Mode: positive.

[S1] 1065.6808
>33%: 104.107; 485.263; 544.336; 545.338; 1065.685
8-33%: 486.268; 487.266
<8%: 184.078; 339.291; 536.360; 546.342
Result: Composition C52H104N2NaO14P2+; not identified further. Retention 7.9 min.

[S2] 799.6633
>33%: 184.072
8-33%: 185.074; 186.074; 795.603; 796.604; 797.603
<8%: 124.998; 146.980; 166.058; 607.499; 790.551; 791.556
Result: Likely the lipid SM 41:2;O2 (C46H91N2O6P, [M+H]+). Retention 11.0 min.

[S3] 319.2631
>33%: 319.263 [precursor]
8-33%: 121.098; 131.084 [C10H11+]; 203.144 [C14H19O+]; 269.228 [C20H29+ loss of CH6O2]; 270.230; 287.238 [C20H31O+ loss of CH4O]
<8%: 133.103; 148.120; 159.115; 175.149; 177.162 [C13H21+]; 189.164 [C14H21+]; 191.174; 207.143; 245.225 [C18H29+ loss of C3H6O2]; 288.240
Result: Tentative composition C21H35O2+. Retention 11.0 min.

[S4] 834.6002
>33%: 184.072; 834.600 [precursor]
8-33%: 653.546; 832.580
<8%: 125.002; 146.982; 185.075; 186.072; 236.237 [C16H30N+]; 264.266 [C18H34N+]; 492.470; 510.487 [C32H64NO3+]; 649.512; 652.577; 768.539; 832.508
Result: [M+H]+ of PC 40:6, C48H84NO8P. A better scan would help confirm this. Retention 11.0 min.

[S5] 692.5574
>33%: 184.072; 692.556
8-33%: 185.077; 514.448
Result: Likely the lipid PC O-30:0 (C38H78NO7P, [M+H]+). Retention 11.2 min.

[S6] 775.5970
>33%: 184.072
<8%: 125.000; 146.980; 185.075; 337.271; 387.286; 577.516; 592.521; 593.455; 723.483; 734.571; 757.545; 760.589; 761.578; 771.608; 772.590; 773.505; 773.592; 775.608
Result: Tentatively the lipid PC 34:2 (C42H80NO8P, [M+NH4]+). Another ion of the same compound would help confirm this. Retention 11.9 min.

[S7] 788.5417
>33%: 184.073; 599.502 [C39H67O4+]
8-33%: 185.077; 313.273 [C19H37O3+]; 337.272 [C21H37O3+]; 339.287 [C21H39O3+]; 600.505; 786.597
<8%: 125.000; 133.100; 146.982; 147.118; 198.971; 239.238; 265.250; 314.275; 340.293; 601.511; 737.507; 738.498; 784.580; 785.564
Result: Tentative composition C42H79NO10P+. Class: Glycerophospholipids. Retention 12.2 min.

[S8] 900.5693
>33%: 341.304 [C21H41O3+]; 627.536; 628.538
8-33%: 184.076; 269.222; 898.629
<8%: 121.104; 133.102 [C10H13+]; 267.268 [C18H35O+]; 342.313; 395.311 [C22H44NaO4+]; 583.324; 653.596; 835.673; 887.554
Result: Tentative composition C49H84NNaO10P+. Another ion of the same compound would help confirm this. Retention 12.5 min.

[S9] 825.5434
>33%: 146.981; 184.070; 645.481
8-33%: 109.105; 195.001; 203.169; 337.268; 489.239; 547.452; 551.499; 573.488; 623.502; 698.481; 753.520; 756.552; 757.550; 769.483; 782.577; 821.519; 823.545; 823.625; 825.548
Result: Losses from the precursor: C4H8 to 769.483, C6H12O6 to 645.481. Retention 12.8 min.

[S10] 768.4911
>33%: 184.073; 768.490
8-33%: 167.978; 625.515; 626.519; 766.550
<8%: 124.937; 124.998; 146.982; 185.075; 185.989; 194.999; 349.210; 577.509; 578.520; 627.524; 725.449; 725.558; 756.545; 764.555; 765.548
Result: Tentative composition C40H76KNO8P+. Another ion of the same compound would help confirm this. Retention 14.0 min.

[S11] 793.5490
>33%: 184.074
8-33%: 146.981; 542.489; 605.552; 606.559 [C42H72NO+]; 725.555; 778.539; 782.575; 790.576
<8%: 185.076; 341.304; 352.290; 441.248; 543.492; 621.487; 666.483 [C38H69NO6P+]; 667.492; 726.557; 779.543; 783.576; 791.578; 793.553 [precursor]
Result: Tentative composition C44H78N2O8P+. Another ion of the same compound would help confirm this. Retention 14.2 min.

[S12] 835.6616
>33%: 184.072
8-33%: 146.982; 167.978; 226.948; 621.476; 622.484; 649.503 [C36H71N2NaO4P+]; 652.593; 725.550 [C39H79N2NaO6P+]; 748.490; 768.492; 769.492; 770.468; 805.556; 832.582; 833.513; 833.595; 835.667 [precursor]
<8%: 185.072; 465.228; 542.492; 804.555
Result: Tentative composition C47H93N2NaO6P+. Another ion of the same compound would help confirm this. Retention 14.2 min.

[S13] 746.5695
>33%: 184.072
8-33%: 146.982; 605.542; 732.547 [C40H79NO8P+ loss of CH2]; 744.585
<8%: 121.099; 125.000; 185.077; 359.256 [C23H35O3+]; 361.270; 364.256; 387.285; 571.473; 576.499; 602.523 [C35H73NO4P+]; 606.546; 609.522; 696.478; 706.530; 707.534; 733.554; 746.576 [precursor]
Result: Likely the lipid PC 33:1 (C41H80NO8P, [M+H]+). Retention 16.3 min.

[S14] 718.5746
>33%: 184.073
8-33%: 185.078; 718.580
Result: Likely the lipid PC O-32:1 (C40H80NO7P, [M+H]+). Retention 16.4 min.

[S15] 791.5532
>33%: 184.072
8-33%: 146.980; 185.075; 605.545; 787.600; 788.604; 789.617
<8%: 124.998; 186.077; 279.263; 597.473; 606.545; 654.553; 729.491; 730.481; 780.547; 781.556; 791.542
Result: Tentatively the lipid PS 35:2 (C41H76NO10P, [M+NH4]+). Retention 16.6 min.

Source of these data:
Source: Homo sapiens
Instrument: maXis
Preparation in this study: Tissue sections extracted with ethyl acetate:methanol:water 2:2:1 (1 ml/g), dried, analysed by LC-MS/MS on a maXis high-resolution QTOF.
Clinical group: cystic fibrosis
Extract: ethyl acetate:methanol:water 2:2:1
Material: lung tissue
Dataset: Cystic Fibrosis Human lung tissue
Repository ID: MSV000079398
